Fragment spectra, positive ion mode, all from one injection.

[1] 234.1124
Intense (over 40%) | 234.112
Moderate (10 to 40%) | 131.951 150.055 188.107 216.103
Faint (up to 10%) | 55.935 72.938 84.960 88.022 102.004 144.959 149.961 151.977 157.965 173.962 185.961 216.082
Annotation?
The ion is C13H16NO3+. RT = 62 s

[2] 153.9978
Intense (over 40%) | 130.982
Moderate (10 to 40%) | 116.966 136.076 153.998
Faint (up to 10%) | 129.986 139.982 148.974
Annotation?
Reads as inorganic or metal-containing ion. Estimated probability 0.80. RT = 85 s

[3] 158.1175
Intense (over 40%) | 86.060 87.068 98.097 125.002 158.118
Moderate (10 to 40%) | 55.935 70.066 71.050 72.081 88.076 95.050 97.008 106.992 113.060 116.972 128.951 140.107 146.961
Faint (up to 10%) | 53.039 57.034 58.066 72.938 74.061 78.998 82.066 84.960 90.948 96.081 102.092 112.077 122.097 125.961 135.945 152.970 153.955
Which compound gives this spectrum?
C8H16NO2+; most likely C8H15NO2 as [M+H]+. No structure assigned. Estimated probability 0.75. RT = 117 s.
Annotated peaks: 158.118 = C8H16NO2+ (precursor); 140.107 = C8H14NO+ (loss of H2O); 122.097 = C8H12N+ (loss of 2 H2O); 113.060 = C6H9O2+ (loss of C2H7N); 112.077 = C6H10NO+ (loss of C2H6O); 102.092 = C5H12NO+ (loss of C3H4O); 98.097 = C6H12N+ (loss of C2H4O2); 96.081 = C6H10N+ (loss of C2H6O2); 95.050 = C6H7O+ (loss of C2H9NO); 88.076 = C4H10NO+ (loss of C4H6O); 86.060 = C4H8NO+ (loss of C4H8O); 72.081 = C4H10N+ (loss of C4H6O2); 71.050 = C4H7O+ (loss of C4H9NO); 70.066 = C4H8N+ (loss of C4H8O2); 58.066 = C3H8N+; 57.034 = C3H5O+; 53.039 = C4H5+

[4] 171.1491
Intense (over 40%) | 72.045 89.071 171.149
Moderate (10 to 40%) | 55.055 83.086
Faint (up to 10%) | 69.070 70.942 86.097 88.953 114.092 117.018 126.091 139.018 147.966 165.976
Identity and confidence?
C9H19N2O+; most likely C9H18N2O as [M+H]+. No structure assigned. Estimated probability 0.87. RT = 162 s.
Chance of each structure for C9H18N2O [M+H]+: 3-Cyclohexyl-1,1-dimethylurea, CN(C)C(=O)NC1CCCCC1: 27%; other: 73%
Annotated peaks: 171.149 = C9H19N2O+ (precursor); 126.091 = C7H12NO+ (loss of C2H7N); 89.071 = C3H9N2O+ (loss of C6H10); 86.097 = C5H12N+ (loss of C4H7NO); 83.086 = C6H11+ (loss of C3H8N2O); 72.045 = C3H6NO+ (loss of C6H13N); 55.055 = C4H7+

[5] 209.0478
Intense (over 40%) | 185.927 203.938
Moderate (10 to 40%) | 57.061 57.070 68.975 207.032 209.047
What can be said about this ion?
Reads as inorganic or metal-containing ion. Estimated probability 0.80. RT = 198 s

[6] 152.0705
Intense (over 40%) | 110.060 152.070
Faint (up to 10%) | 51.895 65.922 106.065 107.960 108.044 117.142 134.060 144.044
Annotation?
[M+H]+ of C8H9NO2; best candidate, uncertain: Acetaminophen, CC(=O)Nc1ccc(O)cc1. Estimated probability 0.68. RT = 201 s.
Chance of each structure for C8H9NO2 [M+H]+: Acetaminophen, CC(=O)Nc1ccc(O)cc1: 68%; other: 32%
Annotated peaks: 152.070 = C8H10NO2+ (precursor); 134.060 = C8H8NO+ (loss of H2O); 110.060 = C6H8NO+ (loss of C2H2O); 106.065 = C7H8N+ (loss of CH2O2)

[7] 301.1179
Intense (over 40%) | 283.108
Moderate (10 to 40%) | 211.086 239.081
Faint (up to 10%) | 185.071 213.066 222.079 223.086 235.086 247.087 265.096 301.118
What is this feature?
[M+H]+ of C16H16N2O4; best candidate, uncertain: 3,4,5-trihydroxy-1-(9H-pyrido[3,4-b]indol-1-yl)pentan-1-one, O=C(CC(O)C(O)CO)c1nccc2c1[nH]c1ccccc12. Class: Harmala alkaloids. Estimated probability 0.64. RT = 214 s.
Chance of each structure for C16H16N2O4 [M+H]+: 3,4,5-trihydroxy-1-(9H-pyrido[3,4-b]indol-1-yl)pentan-1-one, O=C(CC(O)C(O)CO)c1nccc2c1[nH]c1ccccc12: 64%; 3,4,5-trihydroxy-2-(9H-pyrido[3,4-b]indol-1-yl)pentanal, O=CC(c1nccc2c1[nH]c1ccccc12)C(O)C(O)CO: 3%; other: 33%
Annotated peaks: 301.118 = C16H17N2O4+ (precursor); 283.108 = C16H15N2O3+ (loss of H2O); 247.087 = C16H11N2O+ (loss of 3 H2O); 239.081 = C14H11N2O2+ (loss of C2H6O2); 235.086 = C15H11N2O+ (loss of CH6O3); 213.066 = C12H9N2O2+ (loss of C4H8O2); 211.086 = C13H11N2O+ (loss of C3H6O3); 185.071 = C11H9N2O+

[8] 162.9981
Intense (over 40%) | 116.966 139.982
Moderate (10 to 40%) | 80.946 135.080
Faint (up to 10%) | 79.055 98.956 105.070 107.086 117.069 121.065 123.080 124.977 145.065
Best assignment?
Reads as inorganic or metal-containing ion. Estimated probability 0.80. RT = 228 s

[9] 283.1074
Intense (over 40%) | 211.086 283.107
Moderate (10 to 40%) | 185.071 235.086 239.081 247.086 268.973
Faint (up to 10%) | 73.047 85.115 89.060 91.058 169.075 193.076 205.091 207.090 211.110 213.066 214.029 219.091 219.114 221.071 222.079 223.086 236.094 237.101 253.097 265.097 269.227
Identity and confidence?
C16H15N2O3+; most likely C16H14N2O3 as [M+H]+. No structure assigned. Estimated probability 0.86. RT = 238 s.
Annotated peaks: 283.107 = C16H15N2O3+ (precursor); 265.097 = C16H13N2O2+ (loss of H2O); 253.097 = C15H13N2O2+ (loss of CH2O); 247.086 = C16H11N2O+ (loss of 2 H2O); 239.081 = C14H11N2O2+ (loss of C2H4O); 235.086 = C15H11N2O+ (loss of CH4O2); 223.086 = C14H11N2O+ (loss of C2H4O2); 221.071 = C14H9N2O+ (loss of C2H6O2); 213.066 = C12H9N2O2+ (loss of C4H6O); 211.086 = C13H11N2O+ (loss of C3H4O2); 185.071 = C11H9N2O+ (loss of C5H6O2); 169.075 = C11H9N2+

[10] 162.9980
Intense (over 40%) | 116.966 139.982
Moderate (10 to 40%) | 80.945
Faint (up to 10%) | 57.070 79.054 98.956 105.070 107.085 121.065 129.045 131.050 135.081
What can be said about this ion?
Reads as inorganic or metal-containing ion. Estimated probability 0.80. RT = 300 s

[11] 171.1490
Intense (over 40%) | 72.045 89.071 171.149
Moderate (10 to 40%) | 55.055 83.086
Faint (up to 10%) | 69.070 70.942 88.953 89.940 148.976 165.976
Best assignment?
C9H19N2O+; most likely C9H18N2O as [M+H]+. No structure assigned. Estimated probability 0.90. RT = 313 s.
Chance of each structure for C9H18N2O [M+H]+: 3-Cyclohexyl-1,1-dimethylurea, CN(C)C(=O)NC1CCCCC1: 28%; other: 72%
Annotated peaks: 171.149 = C9H19N2O+ (precursor); 89.071 = C3H9N2O+ (loss of C6H10); 83.086 = C6H11+ (loss of C3H8N2O); 72.045 = C3H6NO+ (loss of C6H13N); 55.055 = C4H7+

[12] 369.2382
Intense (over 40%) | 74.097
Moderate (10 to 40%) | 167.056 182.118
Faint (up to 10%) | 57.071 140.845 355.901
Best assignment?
By mass alone: 74.097 C4H12N+. Candidate ion formulas, none certain: C19H33N2O5+, score 0.27. RT = 320 s

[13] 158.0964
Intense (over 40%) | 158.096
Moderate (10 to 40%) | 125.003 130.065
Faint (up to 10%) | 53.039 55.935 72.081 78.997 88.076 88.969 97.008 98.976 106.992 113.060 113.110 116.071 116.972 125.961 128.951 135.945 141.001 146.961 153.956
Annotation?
Mass differences fit C2H4 to 130.065. By mass alone: 130.065 C9H8N+, 53.039 C4H5+. Possible markers: 130.065 (indole methylene). RT = 321 s

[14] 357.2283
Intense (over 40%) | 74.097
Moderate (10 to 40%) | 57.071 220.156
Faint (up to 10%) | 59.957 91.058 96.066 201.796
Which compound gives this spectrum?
By mass alone: 74.097 C4H12N+. Candidate ion formulas, none certain: C20H29N4O2+, score 0.11. RT = 351 s

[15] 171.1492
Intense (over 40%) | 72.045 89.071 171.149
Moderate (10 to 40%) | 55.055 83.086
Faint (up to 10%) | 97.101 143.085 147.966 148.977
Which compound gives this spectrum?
C9H19N2O+; most likely C9H18N2O as [M+H]+. No structure assigned. Estimated probability 0.90. RT = 371 s.
Chance of each structure for C9H18N2O [M+H]+: 3-Cyclohexyl-1,1-dimethylurea, CN(C)C(=O)NC1CCCCC1: 28%; other: 72%
Annotated peaks: 171.149 = C9H19N2O+ (precursor); 89.071 = C3H9N2O+ (loss of C6H10); 83.086 = C6H11+ (loss of C3H8N2O); 72.045 = C3H6NO+ (loss of C6H13N); 55.055 = C4H7+

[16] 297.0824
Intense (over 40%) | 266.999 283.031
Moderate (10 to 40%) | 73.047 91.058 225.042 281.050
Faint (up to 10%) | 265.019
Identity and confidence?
Probably not a sample metabolite as such: iron adduct ion, FeC10H25O4S+. Estimated probability 0.68. RT = 398 s

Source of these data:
Organism: Bacillus subtilis
MS platform: Q Exactive HF
Method: native metabolomics, Q Exactive HF
Treatment: monoculture
Data set: 20220712- Native metabolomics
Repository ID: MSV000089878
